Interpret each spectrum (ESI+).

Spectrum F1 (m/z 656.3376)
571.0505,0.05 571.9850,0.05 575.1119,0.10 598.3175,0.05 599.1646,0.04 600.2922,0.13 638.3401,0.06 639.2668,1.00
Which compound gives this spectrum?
Best ion formula, uncertain: C33H54NO8P2+. What was isolated is the M+2 isotope of that ion. Eluted at 488 s.

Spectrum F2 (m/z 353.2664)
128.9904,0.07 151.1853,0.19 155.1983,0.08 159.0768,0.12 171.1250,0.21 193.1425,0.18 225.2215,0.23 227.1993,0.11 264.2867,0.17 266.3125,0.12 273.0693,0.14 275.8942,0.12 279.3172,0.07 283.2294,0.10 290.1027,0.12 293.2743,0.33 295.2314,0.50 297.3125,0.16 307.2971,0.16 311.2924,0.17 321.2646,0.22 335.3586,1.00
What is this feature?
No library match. No formula scored well. Eluted at 580 s.

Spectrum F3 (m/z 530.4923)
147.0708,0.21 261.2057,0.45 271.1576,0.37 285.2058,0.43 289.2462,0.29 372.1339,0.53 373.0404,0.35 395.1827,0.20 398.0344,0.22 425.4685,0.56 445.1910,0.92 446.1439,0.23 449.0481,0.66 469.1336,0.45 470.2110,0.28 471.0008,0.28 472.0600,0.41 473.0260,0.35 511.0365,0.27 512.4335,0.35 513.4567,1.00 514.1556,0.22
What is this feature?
Best ion formula, uncertain: C35H64NO2+. Much of the strong signal is not assigned to this ion. Eluted at 762 s.

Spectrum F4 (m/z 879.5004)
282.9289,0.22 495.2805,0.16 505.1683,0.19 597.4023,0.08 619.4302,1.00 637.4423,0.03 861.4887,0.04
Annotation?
Probably PI 36:5, C45H77O13P, as [M+Na]+. This scan alone may not settle the call. Eluted at 797 s.
Peak formulas, by exact mass: 619.4302: C31H65NaO8P+

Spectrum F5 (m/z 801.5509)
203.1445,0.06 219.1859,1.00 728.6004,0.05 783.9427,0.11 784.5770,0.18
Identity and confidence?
C48H73N4O6+; most likely C48H69N3O6 as [M+NH4]+. No structure assigned. Class: Benzene and substituted derivatives. This ion alone may not settle the call. Eluted at 858 s.
Peak formulas, by exact mass: 219.1859: C14H23N2+

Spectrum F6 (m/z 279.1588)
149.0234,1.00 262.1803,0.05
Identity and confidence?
C16H23O4+; most likely C16H22O4 as [M+H]+. No structure assigned. Class: Benzene and substituted derivatives. Eluted at 953 s.
Structure candidates for C16H22O4 [M+H]+, most likely first: Dibutyl phthalate, CCCCOC(=O)c1ccccc1C(=O)OCCCC 0.29 | Diisobutyl phthalate, CC(C)COC(=O)c1ccccc1C(=O)OCC(C)C 0.08 | Octyl hydrogen phthalate, CCCCCCCCOC(=O)c1ccccc1C(=O)O 0.06 | none of these 0.57
Peak formulas, by exact mass: 149.0234: C8H5O3+

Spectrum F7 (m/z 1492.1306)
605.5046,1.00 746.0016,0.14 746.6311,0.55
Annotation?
The ion is C82H161N2O16P2+. This ion alone may not settle the call. Much of the strong signal is not assigned to this ion. Eluted at 1337 s.

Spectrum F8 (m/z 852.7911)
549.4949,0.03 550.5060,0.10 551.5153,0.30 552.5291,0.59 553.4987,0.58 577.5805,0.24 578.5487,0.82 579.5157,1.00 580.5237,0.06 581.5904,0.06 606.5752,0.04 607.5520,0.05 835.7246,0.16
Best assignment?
Best ion formula, uncertain: C53H104NO6+. What was isolated is the M+2 isotope of that ion. Eluted at 1678 s.

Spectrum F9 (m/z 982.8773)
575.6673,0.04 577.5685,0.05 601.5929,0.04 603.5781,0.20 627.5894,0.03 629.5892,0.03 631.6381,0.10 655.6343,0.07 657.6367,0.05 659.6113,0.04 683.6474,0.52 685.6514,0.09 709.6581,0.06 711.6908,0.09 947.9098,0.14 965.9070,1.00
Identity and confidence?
The ion is C63H116NO6+. This scan alone may not settle the call. Much of the strong signal is not assigned to this ion. Eluted at 1708 s.

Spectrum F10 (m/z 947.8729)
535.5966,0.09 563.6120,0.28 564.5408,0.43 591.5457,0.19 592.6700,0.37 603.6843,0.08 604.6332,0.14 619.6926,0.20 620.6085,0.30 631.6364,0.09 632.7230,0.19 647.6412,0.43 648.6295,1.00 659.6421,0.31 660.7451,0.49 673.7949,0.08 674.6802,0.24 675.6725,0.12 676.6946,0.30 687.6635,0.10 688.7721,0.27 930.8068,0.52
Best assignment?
Best ion formula, uncertain: C59H115N2O6+. This ion alone may not settle the call. Eluted at 1734 s.
Peak formulas, by exact mass: 688.7721: C48H98N+ | 676.6946: C45H90NO2+ | 674.6802: C45H88NO2+ | 659.6421: C43H83N2O2+ | 648.6295: C42H82NO3+ | 631.6364: C43H83O2+ | 591.5457: C37H71N2O3+ | 563.6120: C39H79O+

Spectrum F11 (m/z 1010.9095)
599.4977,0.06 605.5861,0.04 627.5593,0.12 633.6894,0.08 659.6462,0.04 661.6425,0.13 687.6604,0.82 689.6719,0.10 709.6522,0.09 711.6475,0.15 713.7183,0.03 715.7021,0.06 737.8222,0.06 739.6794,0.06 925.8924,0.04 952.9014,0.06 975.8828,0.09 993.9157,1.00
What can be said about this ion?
Best ion formula, uncertain: C65H120NO6+. Eluted at 1743 s.

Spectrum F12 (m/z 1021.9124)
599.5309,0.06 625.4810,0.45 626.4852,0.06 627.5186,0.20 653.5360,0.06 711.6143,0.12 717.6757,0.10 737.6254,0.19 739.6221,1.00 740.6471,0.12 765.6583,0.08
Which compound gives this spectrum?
Best ion formula, uncertain: C65H122NaO6+. Eluted at 1813 s.
Peak formulas, by exact mass: 739.6221: C46H84NaO5+ | 625.4810: C38H66NaO5+

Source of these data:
Organism: Homo sapiens
MS platform: LTQ Orbitrap Velos
Treatment: mock infection
Strain: Huh7 cell line
Time: 24 h post infection
Method: positive ion mode lipidomics, LC-MS/MS
Material: cultured cells (lipid extract)
Data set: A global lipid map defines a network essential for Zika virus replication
